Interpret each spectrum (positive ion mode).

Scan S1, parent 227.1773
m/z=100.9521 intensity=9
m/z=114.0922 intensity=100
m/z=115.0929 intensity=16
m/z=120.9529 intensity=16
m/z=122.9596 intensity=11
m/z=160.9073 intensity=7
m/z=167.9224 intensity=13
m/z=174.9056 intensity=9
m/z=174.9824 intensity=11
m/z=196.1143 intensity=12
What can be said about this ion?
Ion formula probably C12H23N2O2+. A better scan would help confirm this. Retention 2.5 min.
Peak assignments: 114.0922 C6H12NO+

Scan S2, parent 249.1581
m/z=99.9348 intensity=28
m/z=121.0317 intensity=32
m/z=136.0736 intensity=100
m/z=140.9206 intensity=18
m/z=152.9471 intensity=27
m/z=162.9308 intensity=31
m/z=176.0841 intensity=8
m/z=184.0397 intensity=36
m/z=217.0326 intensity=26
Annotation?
Ion formula C12H22N2NaO2+; adduct and structure open. A better scan would help confirm this. Much of the strong signal is not assigned to this ion. Retention 2.5 min.

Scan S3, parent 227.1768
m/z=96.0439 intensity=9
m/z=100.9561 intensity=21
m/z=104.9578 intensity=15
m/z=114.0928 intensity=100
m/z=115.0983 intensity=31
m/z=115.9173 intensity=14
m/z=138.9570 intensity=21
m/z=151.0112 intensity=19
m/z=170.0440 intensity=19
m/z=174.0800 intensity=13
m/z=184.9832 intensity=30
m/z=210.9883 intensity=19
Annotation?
Ion formula C12H23N2O2+; adduct and structure open. A better scan would help confirm this. Much of the strong signal is not assigned to this ion. Retention 2.5 min.

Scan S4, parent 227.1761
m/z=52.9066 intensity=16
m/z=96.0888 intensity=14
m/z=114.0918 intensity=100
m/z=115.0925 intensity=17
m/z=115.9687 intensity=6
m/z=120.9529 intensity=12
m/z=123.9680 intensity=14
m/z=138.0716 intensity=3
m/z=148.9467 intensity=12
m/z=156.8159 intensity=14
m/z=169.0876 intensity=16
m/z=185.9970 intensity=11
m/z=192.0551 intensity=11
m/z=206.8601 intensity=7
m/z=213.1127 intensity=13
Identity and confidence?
Ion formula C12H23N2O2+; adduct and structure open. A better scan would help confirm this. Much of the strong signal is not assigned to this ion. Retention 2.6 min.

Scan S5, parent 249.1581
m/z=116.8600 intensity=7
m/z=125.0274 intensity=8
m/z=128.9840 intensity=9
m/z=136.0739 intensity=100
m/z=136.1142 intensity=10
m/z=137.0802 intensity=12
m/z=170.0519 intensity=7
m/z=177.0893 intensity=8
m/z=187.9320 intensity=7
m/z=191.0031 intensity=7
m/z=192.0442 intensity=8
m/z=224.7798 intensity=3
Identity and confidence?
Ion formula probably C12H22N2NaO2+. Retention 2.6 min.
Peak assignments: 177.0893 C9H14NaO2+ loss of C3H8N2

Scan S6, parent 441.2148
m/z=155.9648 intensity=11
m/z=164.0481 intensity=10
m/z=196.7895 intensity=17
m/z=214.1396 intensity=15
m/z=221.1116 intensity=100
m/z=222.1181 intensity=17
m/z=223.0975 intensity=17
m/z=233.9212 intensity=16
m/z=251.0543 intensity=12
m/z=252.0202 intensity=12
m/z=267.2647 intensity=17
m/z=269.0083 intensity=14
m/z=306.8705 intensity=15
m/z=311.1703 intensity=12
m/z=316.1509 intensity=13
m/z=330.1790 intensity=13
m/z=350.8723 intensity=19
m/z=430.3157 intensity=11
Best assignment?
[2M+H]+ of C12H16N2S; best candidate, uncertain: Morantel, Cc1ccsc1C=CC1=NCCCN1C. This ion alone may not settle the call. Retention 2.8 min.
Peak assignments: 223.0975 C13H11N4+

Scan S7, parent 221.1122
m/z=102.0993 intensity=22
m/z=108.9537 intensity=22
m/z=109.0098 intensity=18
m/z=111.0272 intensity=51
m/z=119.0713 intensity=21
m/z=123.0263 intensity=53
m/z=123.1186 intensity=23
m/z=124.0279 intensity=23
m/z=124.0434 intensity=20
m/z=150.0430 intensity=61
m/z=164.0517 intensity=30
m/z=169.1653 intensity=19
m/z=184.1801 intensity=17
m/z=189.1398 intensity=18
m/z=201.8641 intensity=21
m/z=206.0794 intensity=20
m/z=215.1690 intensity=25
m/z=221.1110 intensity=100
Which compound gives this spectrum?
Ion formula probably C12H17N2S+. Retention 2.8 min.

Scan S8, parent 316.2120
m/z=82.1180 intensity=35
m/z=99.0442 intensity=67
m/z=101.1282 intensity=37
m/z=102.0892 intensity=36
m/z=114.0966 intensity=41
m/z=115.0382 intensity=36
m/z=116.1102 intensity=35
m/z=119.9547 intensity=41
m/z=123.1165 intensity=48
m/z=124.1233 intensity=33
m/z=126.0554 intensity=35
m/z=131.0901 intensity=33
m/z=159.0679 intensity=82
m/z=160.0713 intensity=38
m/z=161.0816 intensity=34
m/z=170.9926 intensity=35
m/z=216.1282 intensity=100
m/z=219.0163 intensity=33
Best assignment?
Ion formula probably C16H30NO5+. A better scan would help confirm this. Much of the strong signal is not assigned to this ion. Retention 2.8 min.

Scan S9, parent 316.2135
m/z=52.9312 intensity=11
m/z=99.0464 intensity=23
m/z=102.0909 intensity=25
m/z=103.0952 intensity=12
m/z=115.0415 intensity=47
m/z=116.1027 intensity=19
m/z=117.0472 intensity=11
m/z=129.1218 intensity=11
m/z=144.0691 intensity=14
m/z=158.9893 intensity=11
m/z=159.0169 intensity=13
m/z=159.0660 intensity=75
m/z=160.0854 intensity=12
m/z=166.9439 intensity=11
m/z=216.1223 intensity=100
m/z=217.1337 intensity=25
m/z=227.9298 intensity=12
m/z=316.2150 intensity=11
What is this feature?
C16H30NO5+; most likely C16H29NO5 as [M+H]+. No structure assigned. Retention 2.9 min.
Possible structures for C16H29NO5 [M+H]+ (probability): COC(=O)CCC(=O)OCCN1C(C)(C)CC(O)CC1(C)C: 48%; COC(=O)CCC(=O)OCCN1C(C)(C)CCC(O)C1(C)C: 4%; C=C(CC(=O)OC)OOCCN1C(C)(C)CC(O)CC1(C)C: 3%; other: 45%
Peak assignments: 216.1223 C10H18NO4+; 159.0660 C7H11O4+; 102.0909 C5H12NO+

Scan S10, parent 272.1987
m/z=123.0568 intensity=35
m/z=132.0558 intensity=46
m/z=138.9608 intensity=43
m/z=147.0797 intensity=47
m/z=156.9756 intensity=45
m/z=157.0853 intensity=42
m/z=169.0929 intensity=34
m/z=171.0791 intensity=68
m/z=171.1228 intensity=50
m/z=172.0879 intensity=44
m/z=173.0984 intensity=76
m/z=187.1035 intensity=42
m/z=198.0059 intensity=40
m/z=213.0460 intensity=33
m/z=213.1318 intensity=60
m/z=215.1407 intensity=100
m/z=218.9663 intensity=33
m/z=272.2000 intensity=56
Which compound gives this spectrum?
Likely Dextromethorphan, COc1ccc2c(c1)C13CCCCC1C(C2)N(C)CC3 or a close isomer (C18H25NO, [M+H]+). Much of the strong signal is not assigned to this ion. Retention 2.9 min.

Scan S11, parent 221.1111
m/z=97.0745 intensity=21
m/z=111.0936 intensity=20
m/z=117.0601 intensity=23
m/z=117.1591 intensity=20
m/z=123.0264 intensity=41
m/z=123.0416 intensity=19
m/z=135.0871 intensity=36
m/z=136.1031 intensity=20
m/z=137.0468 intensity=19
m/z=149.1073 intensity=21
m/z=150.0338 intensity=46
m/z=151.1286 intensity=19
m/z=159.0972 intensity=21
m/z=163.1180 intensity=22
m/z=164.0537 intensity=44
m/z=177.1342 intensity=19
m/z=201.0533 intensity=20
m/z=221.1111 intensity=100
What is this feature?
Ion formula probably C12H17N2S+. Much of the strong signal is not assigned to this ion. Retention 3.0 min.

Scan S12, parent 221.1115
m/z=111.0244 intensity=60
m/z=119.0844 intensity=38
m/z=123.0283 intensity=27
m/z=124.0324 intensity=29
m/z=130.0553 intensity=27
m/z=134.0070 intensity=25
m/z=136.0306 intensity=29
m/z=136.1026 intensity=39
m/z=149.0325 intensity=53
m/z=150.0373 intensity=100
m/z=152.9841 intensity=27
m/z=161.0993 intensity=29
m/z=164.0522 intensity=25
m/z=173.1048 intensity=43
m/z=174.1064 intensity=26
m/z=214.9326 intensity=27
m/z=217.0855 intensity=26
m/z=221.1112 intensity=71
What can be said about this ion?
[M+H]+ of C12H16N2S; best candidate, uncertain: Morantel, Cc1ccsc1C=CC1=NCCCN1C. Retention 3.0 min.

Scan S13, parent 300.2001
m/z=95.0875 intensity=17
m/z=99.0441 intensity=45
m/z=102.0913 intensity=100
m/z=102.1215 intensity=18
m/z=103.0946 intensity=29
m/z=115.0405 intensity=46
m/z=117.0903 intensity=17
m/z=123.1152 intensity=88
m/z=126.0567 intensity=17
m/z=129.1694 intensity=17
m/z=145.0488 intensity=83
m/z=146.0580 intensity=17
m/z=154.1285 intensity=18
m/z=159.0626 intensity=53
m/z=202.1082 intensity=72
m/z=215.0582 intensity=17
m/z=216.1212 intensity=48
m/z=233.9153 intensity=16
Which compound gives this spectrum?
Probably not a sample metabolite as such: magnesium adduct ion, MgC12H31NO4Na+. Retention 3.1 min.

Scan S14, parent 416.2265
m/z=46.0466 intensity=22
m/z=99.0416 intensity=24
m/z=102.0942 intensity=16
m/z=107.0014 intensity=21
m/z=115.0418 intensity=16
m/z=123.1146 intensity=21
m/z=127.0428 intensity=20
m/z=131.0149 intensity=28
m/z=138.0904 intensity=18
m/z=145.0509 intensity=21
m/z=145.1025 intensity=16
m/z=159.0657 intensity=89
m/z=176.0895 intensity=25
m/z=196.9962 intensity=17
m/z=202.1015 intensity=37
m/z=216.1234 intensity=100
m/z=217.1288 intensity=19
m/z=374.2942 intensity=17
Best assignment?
C20H34NO8+; most likely C20H33NO8 as [M+H]+. No structure assigned. Retention 3.1 min.
Possible structures for C20H33NO8 [M+H]+ (probability): COC(=O)CCC(=O)OCCN1C(C)(C)CC(OC(=O)CCC(=O)O)CC1(C)C (in silico): 17%; other: 83%
Peak assignments: 216.1234 C10H18NO4+; 176.0895 C7H14NO4+; 159.0657 C7H11O4+; 145.1025 C11H13+; 145.0509 C6H9O4+; 138.0904 C8H12NO+; 123.1146 C9H15+

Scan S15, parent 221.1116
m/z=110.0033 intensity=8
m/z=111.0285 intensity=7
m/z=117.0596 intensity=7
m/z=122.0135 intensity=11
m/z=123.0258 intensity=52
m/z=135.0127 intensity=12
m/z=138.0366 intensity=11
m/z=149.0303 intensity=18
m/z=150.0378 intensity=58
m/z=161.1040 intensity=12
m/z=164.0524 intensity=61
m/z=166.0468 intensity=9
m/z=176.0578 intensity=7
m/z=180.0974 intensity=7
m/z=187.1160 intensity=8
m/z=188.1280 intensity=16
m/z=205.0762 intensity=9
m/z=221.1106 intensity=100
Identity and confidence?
[M+H]+ of C12H16N2S; best candidate, uncertain: Morantel, Cc1ccsc1C=CC1=NCCCN1C. Class: Heteroaromatic compounds. Retention 3.1 min.
Possible structures for C12H16N2S [M+H]+ (probability): Morantel, Cc1ccsc1C=CC1=NCCCN1C: 61%; other: 39%
Peak assignments: 221.1106 precursor; 164.0524 C9H10NS+ loss of C3H7N; 150.0378 C8H8NS+ loss of C4H9N; 138.0366 C7H8NS+ loss of C5H9N; 123.0258 C7H7S+ loss of C5H10N2

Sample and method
Acquired on: maXis
Study design: A library of known pharmacologically active compounds was pooled by plate row and analysed by LC-MS/MS to build reference spectra for a spectral library. Each run holds a pool of compounds from one library stock plate, with no biological comparison.
Run details: dose: 10 µM; extract: methanol; run type: standard
Data set: NIH Pharmacologically Active Library
